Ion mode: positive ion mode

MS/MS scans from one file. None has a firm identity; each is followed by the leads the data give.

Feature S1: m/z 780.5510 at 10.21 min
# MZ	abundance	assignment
780.5515	84	C42H80NNaO8P+ precursor
755.5394	5
754.5355	11	C40H78NNaO8P+ loss of C2H2
741.5234	12
740.5198	28	C39H76NNaO8P+ loss of C3H4
617.5023	9
616.4990	41
615.4957	100	C37H68NaO5+
86.0964	10	C5H12N+
-> Ion C42H80NNaO8P+, likely [M+Na]+ of C42H80NO8P; structure open. Likely class: Glycerophospholipids.

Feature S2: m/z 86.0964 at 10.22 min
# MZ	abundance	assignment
86.0964	80	C5H12N+ precursor
71.0730	100
56.0497	13	C3H6N+ loss of C2H6
-> Composition C5H12N+; not identified further. A better scan would help confirm this.

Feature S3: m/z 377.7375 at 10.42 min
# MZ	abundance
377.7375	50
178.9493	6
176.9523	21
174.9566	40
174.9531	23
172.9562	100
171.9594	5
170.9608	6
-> Reads as inorganic or metal-containing ion.

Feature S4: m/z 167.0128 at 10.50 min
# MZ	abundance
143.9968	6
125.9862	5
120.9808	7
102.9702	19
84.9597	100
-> Reads as inorganic or metal-containing ion.

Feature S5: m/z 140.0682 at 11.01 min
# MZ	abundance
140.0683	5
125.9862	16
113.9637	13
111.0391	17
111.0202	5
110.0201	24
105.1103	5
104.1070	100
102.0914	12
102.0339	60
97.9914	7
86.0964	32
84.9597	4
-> No confident match or formula.
